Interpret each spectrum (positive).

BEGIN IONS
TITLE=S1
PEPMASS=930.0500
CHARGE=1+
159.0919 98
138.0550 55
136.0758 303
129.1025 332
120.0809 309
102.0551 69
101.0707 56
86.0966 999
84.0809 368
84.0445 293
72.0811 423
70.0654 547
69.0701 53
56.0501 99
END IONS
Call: Small ions: 86.0966 C5H12N+, 72.0811 C4H10N+, 70.0654 C4H8N+. Often a marker: 86.0966 (leucine or isoleucine immonium), 70.0654 (proline immonium); isomers are possible. No formula scored well. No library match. Retention time: 5.1 min.

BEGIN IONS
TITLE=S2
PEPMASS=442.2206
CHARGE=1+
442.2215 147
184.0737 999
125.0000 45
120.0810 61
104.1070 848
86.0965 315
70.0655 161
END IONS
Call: Likely formula C18H36NO9P ([M+H]+, ion C18H37NO9P+). Class: Glycerophospholipids. Confidence 0.90. Retention time: 3.2 min.

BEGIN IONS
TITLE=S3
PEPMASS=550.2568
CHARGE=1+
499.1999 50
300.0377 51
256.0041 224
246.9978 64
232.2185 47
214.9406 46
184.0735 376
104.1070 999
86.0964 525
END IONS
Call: Small ions: 104.1070 C5H14NO+, 86.0964 C5H12N+. Often a marker: 104.1070 (choline); isomers are possible. No formula scored well. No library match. Retention time: 6.3 min.

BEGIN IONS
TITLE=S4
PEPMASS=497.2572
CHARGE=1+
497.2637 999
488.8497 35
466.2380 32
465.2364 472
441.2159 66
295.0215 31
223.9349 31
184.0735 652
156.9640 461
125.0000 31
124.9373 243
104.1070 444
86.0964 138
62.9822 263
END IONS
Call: Small ions: 104.1070 C5H14NO+, 86.0964 C5H12N+. Often a marker: 104.1070 (choline); isomers are possible. No formula scored well. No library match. Retention time: 8.4 min.

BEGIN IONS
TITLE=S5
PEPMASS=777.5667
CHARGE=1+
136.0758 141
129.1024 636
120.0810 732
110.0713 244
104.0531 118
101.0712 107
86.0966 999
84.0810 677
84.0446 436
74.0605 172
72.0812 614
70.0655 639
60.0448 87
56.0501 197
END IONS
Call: Small ions: 120.0810 C8H10N+, 86.0966 C5H12N+, 84.0810 C5H10N+. Often a marker: 120.0810 (phenylalanine immonium), 86.0966 (leucine or isoleucine immonium), 84.0810 (lysine or pipecolate immonium); isomers are possible. No formula scored well. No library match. Retention time: 4.1 min.

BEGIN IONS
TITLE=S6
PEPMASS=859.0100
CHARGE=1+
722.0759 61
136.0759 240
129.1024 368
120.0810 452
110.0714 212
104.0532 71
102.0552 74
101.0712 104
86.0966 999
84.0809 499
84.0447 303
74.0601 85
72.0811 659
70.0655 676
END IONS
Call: Small ions: 86.0966 C5H12N+, 72.0811 C4H10N+, 70.0655 C4H8N+. Often a marker: 86.0966 (leucine or isoleucine immonium), 70.0655 (proline immonium); isomers are possible. No formula scored well. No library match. Retention time: 5.2 min.

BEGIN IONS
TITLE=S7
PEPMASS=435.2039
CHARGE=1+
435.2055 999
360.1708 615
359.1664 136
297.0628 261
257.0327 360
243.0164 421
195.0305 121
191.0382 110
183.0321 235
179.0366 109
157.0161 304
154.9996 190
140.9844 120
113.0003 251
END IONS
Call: Tentative formulas, best first: C21H28FN4O5+, score 0.85. If right, neutral C21H27FN4O5, [M+H]+. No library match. Retention time: 7.3 min.

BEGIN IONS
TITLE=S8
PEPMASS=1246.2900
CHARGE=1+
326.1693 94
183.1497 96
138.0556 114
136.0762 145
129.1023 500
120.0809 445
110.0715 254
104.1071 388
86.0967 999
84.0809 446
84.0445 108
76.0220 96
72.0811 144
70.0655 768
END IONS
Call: Small ions: 129.1023 C6H13N2O+, 86.0967 C5H12N+, 70.0655 C4H8N+. Often a marker: 86.0967 (leucine or isoleucine immonium), 70.0655 (proline immonium); isomers are possible. No formula scored well. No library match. Retention time: 5.8 min.

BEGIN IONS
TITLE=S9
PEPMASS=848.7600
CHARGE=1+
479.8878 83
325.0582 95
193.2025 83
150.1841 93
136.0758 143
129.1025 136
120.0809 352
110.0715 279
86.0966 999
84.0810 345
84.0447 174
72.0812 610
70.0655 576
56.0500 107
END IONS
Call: Small ions: 86.0966 C5H12N+, 72.0812 C4H10N+, 70.0655 C4H8N+. Often a marker: 86.0966 (leucine or isoleucine immonium), 70.0655 (proline immonium); isomers are possible. No formula scored well. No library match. Retention time: 5.7 min.

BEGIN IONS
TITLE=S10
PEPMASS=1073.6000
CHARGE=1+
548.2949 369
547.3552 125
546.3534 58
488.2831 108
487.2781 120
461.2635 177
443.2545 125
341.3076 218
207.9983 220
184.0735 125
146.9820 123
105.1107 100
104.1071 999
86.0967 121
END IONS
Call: Tentatively the lipid LPS 18:0 (C24H48NO9P, [2M+Na]+). This ion alone may not settle the call. Confidence 0.54. Retention time: 6.9 min.

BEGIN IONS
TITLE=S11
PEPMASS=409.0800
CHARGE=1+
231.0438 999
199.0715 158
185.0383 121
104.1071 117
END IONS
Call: Small ions: 104.1071 C5H14NO+. Tentative formulas, best first: C18H18ClN2O7+, score 0.26; C17H18N2O8P+, score 0.21. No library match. Retention time: 0.4 min.

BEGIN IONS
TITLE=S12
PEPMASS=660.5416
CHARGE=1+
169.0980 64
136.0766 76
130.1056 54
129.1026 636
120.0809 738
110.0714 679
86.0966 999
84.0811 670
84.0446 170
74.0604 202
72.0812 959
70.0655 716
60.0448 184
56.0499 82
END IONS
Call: Small ions: 120.0809 C8H10N+, 86.0966 C5H12N+, 72.0812 C4H10N+. Often a marker: 120.0809 (phenylalanine immonium), 86.0966 (leucine or isoleucine immonium); isomers are possible. No formula scored well. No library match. Retention time: 4.2 min.

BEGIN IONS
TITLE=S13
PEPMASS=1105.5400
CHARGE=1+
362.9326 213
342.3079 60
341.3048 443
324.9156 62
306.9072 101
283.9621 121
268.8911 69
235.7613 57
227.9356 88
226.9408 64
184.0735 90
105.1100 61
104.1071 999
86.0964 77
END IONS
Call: Small ions: 104.1071 C5H14NO+, 86.0964 C5H12N+. Often a marker: 104.1071 (choline); isomers are possible. No formula scored well. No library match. Retention time: 6.9 min.

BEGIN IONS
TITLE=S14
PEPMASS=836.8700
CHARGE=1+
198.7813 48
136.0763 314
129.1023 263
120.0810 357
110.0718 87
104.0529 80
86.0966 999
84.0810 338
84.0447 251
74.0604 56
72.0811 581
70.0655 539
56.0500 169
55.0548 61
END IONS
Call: Small ions: 86.0966 C5H12N+, 72.0811 C4H10N+, 70.0655 C4H8N+. Often a marker: 86.0966 (leucine or isoleucine immonium), 70.0655 (proline immonium); isomers are possible. No formula scored well. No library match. Retention time: 5.4 min.

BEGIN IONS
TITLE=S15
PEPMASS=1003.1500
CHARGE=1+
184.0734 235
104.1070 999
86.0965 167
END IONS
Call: Small ions: 104.1070 C5H14NO+, 86.0965 C5H12N+. Often a marker: 104.1070 (choline); isomers are possible. No formula scored well. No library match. Retention time: 6.3 min.

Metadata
Organism: Mus musculus
Instrument: Q Exactive
Extract: methanol-water (1:1)
Method: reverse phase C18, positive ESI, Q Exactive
Material: colon
Data set: ABX 3D Mouse Plates 1-16
Tags: 3DMouse
MassIVE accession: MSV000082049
